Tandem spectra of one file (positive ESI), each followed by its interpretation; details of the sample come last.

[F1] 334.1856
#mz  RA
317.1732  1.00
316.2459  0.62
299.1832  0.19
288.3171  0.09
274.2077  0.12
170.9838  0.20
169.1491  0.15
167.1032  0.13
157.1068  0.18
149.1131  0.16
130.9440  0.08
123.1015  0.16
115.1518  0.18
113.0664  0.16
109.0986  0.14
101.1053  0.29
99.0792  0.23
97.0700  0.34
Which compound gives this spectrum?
Ion formula C15H28NO7+; adduct and structure open. A better scan would help confirm this. Much of the strong signal is not assigned to this ion. tR 224 s.

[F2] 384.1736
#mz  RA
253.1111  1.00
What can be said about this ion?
Tentative composition C21H26N3O2S+. A better scan would help confirm this. tR 230 s.

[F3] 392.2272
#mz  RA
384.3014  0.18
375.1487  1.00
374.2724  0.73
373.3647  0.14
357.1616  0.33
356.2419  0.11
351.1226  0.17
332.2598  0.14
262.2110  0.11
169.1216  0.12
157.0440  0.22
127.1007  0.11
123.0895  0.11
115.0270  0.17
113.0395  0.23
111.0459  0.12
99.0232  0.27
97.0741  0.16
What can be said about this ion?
Tentative composition C18H34NO8+. A better scan would help confirm this. tR 231 s.

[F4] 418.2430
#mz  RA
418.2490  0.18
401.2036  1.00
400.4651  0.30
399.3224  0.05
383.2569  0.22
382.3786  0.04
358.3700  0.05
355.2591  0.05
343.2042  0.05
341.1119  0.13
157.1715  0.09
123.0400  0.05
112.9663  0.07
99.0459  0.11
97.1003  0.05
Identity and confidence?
Tentative composition C20H36NO8+. A better scan would help confirm this. tR 250 s.

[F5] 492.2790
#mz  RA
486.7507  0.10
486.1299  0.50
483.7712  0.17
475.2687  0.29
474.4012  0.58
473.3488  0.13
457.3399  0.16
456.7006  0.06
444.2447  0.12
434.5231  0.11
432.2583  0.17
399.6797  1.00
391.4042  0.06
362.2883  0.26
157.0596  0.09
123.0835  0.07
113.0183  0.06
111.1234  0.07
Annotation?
Ion formula C23H42NO10+; adduct and structure open. A better scan would help confirm this. Much of the strong signal is not assigned to this ion. tR 253 s.

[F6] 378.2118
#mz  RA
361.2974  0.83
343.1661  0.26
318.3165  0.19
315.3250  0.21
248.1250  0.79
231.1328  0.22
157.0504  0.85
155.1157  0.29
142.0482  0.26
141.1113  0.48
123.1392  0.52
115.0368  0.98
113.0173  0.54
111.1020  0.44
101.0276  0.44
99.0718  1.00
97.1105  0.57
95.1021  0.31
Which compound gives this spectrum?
Tentative composition C17H32NO8+. A better scan would help confirm this. Much of the strong signal is not assigned to this ion. tR 257 s.

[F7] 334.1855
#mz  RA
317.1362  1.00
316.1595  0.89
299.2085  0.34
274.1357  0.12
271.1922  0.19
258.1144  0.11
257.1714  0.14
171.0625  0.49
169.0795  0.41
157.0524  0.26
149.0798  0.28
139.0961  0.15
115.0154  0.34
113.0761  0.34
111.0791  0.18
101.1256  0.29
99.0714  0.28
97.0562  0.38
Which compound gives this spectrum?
Ion formula C15H28NO7+; adduct and structure open. A better scan would help confirm this. Much of the strong signal is not assigned to this ion. tR 258 s.

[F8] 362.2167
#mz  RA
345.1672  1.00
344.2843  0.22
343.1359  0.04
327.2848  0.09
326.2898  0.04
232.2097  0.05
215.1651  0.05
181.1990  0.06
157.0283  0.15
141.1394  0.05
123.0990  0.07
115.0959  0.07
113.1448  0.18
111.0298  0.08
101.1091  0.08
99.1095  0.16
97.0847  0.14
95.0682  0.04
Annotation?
Ion formula C17H32NO7+; adduct and structure open. A better scan would help confirm this. Much of the strong signal is not assigned to this ion. tR 258 s.

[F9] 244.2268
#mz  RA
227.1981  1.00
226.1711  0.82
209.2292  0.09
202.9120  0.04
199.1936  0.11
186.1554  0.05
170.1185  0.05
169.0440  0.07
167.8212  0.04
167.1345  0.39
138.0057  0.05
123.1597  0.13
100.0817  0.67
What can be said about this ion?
Tentative composition C14H30NO2+. tR 259 s.

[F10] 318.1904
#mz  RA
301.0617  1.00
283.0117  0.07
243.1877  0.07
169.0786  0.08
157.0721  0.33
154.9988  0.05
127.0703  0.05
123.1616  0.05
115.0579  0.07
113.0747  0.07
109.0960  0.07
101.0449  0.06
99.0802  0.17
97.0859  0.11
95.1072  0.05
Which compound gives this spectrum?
Ion formula C15H28NO6+; adduct and structure open. A better scan would help confirm this. Much of the strong signal is not assigned to this ion. tR 261 s.

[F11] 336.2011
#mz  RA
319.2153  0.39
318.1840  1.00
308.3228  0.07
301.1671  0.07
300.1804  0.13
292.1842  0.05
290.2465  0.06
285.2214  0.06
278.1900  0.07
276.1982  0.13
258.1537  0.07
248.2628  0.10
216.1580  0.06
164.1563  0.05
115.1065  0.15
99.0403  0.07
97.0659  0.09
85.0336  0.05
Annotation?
Tentative composition C15H30NO7+. This ion alone may not settle the call. tR 262 s.

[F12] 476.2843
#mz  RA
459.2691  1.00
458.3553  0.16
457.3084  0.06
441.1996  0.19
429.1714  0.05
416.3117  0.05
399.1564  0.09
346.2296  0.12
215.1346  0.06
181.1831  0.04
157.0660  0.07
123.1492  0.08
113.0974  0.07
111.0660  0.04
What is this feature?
Tentative composition C23H42NO9+. A better scan would help confirm this. Much of the strong signal is not assigned to this ion. tR 278 s.

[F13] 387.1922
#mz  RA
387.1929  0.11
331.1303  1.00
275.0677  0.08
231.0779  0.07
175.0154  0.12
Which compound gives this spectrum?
Tentative composition C22H23N6O+. Possibly formed in the source. tR 279 s.
Fragment ions: 331.1303 = C18H15N6O+ (loss of C4H8) | 387.1929 = precursor

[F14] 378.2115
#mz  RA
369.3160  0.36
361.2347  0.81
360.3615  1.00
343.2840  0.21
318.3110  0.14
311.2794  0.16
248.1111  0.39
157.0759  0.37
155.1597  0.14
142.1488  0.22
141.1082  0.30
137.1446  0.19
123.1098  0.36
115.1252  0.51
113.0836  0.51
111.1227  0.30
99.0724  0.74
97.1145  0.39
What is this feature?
Tentative composition C17H32NO8+. A better scan would help confirm this. Much of the strong signal is not assigned to this ion. tR 281 s.

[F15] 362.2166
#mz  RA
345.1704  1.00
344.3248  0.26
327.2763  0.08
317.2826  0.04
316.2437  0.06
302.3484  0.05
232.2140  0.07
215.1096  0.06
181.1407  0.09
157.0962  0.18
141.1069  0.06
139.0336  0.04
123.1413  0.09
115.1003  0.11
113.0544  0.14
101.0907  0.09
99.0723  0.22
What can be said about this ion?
Ion formula C17H32NO7+; adduct and structure open. A better scan would help confirm this. Much of the strong signal is not assigned to this ion. tR 281 s.

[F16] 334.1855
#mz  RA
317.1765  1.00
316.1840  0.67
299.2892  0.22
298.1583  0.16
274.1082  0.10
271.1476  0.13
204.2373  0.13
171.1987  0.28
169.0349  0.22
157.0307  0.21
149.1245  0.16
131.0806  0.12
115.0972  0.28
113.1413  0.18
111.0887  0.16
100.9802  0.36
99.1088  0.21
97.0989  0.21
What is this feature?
Ion formula C15H28NO7+; adduct and structure open. A better scan would help confirm this. Much of the strong signal is not assigned to this ion. tR 283 s.

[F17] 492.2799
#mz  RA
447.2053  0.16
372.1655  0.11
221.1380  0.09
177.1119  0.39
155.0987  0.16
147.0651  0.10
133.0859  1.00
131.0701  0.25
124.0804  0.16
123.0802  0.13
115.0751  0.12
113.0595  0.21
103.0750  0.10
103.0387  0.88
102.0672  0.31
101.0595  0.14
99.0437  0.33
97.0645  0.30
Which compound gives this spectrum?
Ion formula C23H42NO10+; adduct and structure open. A better scan would help confirm this. tR 286 s.
Fragment ions: 97.0645 = C6H9O+ | 99.0437 = C5H7O2+ | 101.0595 = C5H9O2+ | 103.0387 = C4H7O3+ | 103.0750 = C5H11O2+ | 113.0595 = C6H9O2+ | 115.0751 = C6H11O2+ | 123.0802 = C8H11O+ | 131.0701 = C6H11O3+ | 133.0859 = C6H13O3+ | 147.0651 = C6H11O4+ | 177.1119 = C8H17O4+ | 221.1380 = C10H21O5+

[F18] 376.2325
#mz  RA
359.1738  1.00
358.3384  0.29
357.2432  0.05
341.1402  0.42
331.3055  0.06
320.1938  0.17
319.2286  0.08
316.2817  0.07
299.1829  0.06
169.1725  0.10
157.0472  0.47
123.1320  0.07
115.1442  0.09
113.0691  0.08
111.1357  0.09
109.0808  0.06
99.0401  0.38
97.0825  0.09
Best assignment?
Tentative composition C18H34NO7+. A better scan would help confirm this. Much of the strong signal is not assigned to this ion. tR 289 s.

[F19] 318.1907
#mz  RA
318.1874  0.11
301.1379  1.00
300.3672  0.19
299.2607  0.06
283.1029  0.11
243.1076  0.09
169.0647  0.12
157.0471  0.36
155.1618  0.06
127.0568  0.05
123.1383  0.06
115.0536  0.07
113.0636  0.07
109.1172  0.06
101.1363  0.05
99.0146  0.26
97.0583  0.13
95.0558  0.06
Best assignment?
Ion formula C15H28NO6+; adduct and structure open. A better scan would help confirm this. Much of the strong signal is not assigned to this ion. tR 296 s.

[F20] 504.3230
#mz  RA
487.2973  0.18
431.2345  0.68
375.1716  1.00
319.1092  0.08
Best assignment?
Tentative composition C29H47NO4P+. tR 305 s.
Fragment ions: 319.1092 = C17H20O4P+ (loss of C12H27N) | 375.1716 = C21H28O4P+ (loss of C8H19N) | 431.2345 = C25H36O4P+ (loss of C4H11N) | 487.2973 = C29H44O4P+ (loss of NH3)
Ranked candidates for C29H43O4P [M+NH4]+: 0.47 CC(C)(C)c1cc2c(c(C(C)(C)C)c1)OP(=O)(O)Oc1c(cc(C(C)(C)C)cc1C(C)(C)C)C2 | 0.53 not listed

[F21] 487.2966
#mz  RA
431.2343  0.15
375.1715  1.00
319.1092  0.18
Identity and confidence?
[M+H]+ of C29H43O4P; best candidate, uncertain: CC(C)(C)c1cc2c(c(C(C)(C)C)c1)OP(=O)(O)Oc1c(cc(C(C)(C)C)cc1C(C)(C)C)C2. Likely class: Organic phosphoric acids and derivatives. tR 332 s.
Fragment ions: 319.1092 = C17H20O4P+ (loss of C12H24) | 375.1715 = C21H28O4P+ (loss of C8H16) | 431.2343 = C25H36O4P+ (loss of C4H8)
Ranked candidates for C29H43O4P [M+H]+: 0.54 CC(C)(C)c1cc2c(c(C(C)(C)C)c1)OP(=O)(O)Oc1c(cc(C(C)(C)C)cc1C(C)(C)C)C2 | 0.04 CC(C)(C)c1ccc2c(C(C)(C)C)c1Cc1c(C(C)(C)C)ccc(c1C(C)(C)C)OP(=O)(O)O2 | 0.04 COP1(=O)Oc2c(cc(C(C)(C)C)cc2C(C)(C)C)-c2cc(C(C)(C)C)cc(C(C)(C)C)c2O1 | 0.04 CC(C)(C)c1cc2c(c(C(C)(C)C)c1)Cc1c(cc(C(C)(C)C)cc1C(C)(C)C)OP(=O)(O)O2 | 0.34 not listed

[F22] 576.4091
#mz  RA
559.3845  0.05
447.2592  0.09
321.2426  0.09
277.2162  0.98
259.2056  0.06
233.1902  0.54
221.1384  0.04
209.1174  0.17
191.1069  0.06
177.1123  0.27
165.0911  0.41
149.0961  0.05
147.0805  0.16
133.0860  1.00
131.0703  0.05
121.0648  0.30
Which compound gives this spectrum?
[M+NH4]+ of C30H54O9; best candidate, uncertain: Anapoe-X-114, CC(C)(C)CC(C)(C)c1ccc(OCCOCCOCCOCCOCCOCCOCCOCCO)cc1. tR 353 s.
Fragment ions: 121.0648 = C8H9O+ | 131.0703 = C6H11O3+ | 133.0860 = C6H13O3+ | 147.0805 = C10H11O+ | 149.0961 = C10H13O+ | 165.0911 = C10H13O2+ | 177.1123 = C8H17O4+ | 191.1069 = C12H15O2+ | 209.1174 = C12H17O3+ | 221.1384 = C10H21O5+ | 233.1902 = C16H25O+ | 259.2056 = C18H27O+ | 277.2162 = C18H29O2+ | 447.2592 = C22H39O9+ (loss of C8H19N) | 559.3845 = C30H55O9+ (loss of NH3)
Ranked candidates for C30H54O9 [M+NH4]+: 0.61 Anapoe-X-114, CC(C)(C)CC(C)(C)c1ccc(OCCOCCOCCOCCOCCOCCOCCOCCO)cc1 | 0.39 not listed

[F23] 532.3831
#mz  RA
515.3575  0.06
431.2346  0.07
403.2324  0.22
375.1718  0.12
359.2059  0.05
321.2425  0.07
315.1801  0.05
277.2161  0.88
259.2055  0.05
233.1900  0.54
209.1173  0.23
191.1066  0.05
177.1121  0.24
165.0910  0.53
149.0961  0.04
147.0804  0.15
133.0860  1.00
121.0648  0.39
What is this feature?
Likely CC(C)(C)CC(C)(C)c1ccc(OCCOCCOCCOCCOCCOCCOCCO)cc1 (C28H50O8, [M+NH4]+). tR 361 s.
Fragment ions: 121.0648 = C8H9O+ | 147.0804 = C10H11O+ | 149.0961 = C10H13O+ | 165.0910 = C10H13O2+ | 191.1066 = C12H15O2+ | 209.1173 = C12H17O3+ | 233.1900 = C16H25O+ (piece *CCOc1ccc(C(C)(C)CC(C)(C)C)cc1) | 259.2055 = C18H27O+ | 277.2161 = C18H29O2+ (piece *CCOCCOc1ccc(C(C)(C)CC(C)(C)C)cc1) | 315.1801 = C16H27O6+ | 359.2059 = C18H31O7+ (loss of C10H23NO) | 403.2324 = C20H35O8+ (piece *c1ccc(OCCOCCOCCOCCOCCOCCOCCO)cc1) | 515.3575 = C28H51O8+ (loss of NH3)
Ranked candidates for C28H50O8 [M+NH4]+: 0.73 CC(C)(C)CC(C)(C)c1ccc(OCCOCCOCCOCCOCCOCCOCCO)cc1 | 0.27 not listed

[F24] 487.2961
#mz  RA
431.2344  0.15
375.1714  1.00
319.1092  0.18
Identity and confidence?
[M+H]+ of C29H43O4P; best candidate, uncertain: CC(C)(C)c1cc2c(c(C(C)(C)C)c1)OP(=O)(O)Oc1c(cc(C(C)(C)C)cc1C(C)(C)C)C2. tR 363 s.
Fragment ions: 319.1092 = C17H20O4P+ (loss of C12H24) | 375.1714 = C21H28O4P+ (loss of C8H16) | 431.2344 = C25H36O4P+ (loss of C4H8)
Ranked candidates for C29H43O4P [M+H]+: 0.54 CC(C)(C)c1cc2c(c(C(C)(C)C)c1)OP(=O)(O)Oc1c(cc(C(C)(C)C)cc1C(C)(C)C)C2 | 0.04 CC(C)(C)c1ccc2c(C(C)(C)C)c1Cc1c(C(C)(C)C)ccc(c1C(C)(C)C)OP(=O)(O)O2 | 0.04 COP1(=O)Oc2c(cc(C(C)(C)C)cc2C(C)(C)C)-c2cc(C(C)(C)C)cc(C(C)(C)C)c2O1 | 0.04 CC(C)(C)c1cc2c(c(C(C)(C)C)c1)Cc1c(cc(C(C)(C)C)cc1C(C)(C)C)OP(=O)(O)O2 | 0.34 not listed

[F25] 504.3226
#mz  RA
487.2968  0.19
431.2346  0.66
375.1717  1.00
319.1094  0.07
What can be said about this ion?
Tentative composition C29H47NO4P+. tR 363 s.
Fragment ions: 319.1094 = C17H20O4P+ (loss of C12H27N) | 375.1717 = C21H28O4P+ (loss of C8H19N) | 431.2346 = C25H36O4P+ (loss of C4H11N) | 487.2968 = C29H44O4P+ (loss of NH3)
Ranked candidates for C29H43O4P [M+NH4]+: 0.47 CC(C)(C)c1cc2c(c(C(C)(C)C)c1)OP(=O)(O)Oc1c(cc(C(C)(C)C)cc1C(C)(C)C)C2 | 0.53 not listed

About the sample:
Mass spectrometer: LTQ Velos ETD
Method: LC-MS/MS lipidomics positive mode
Run type: pooled QC
Data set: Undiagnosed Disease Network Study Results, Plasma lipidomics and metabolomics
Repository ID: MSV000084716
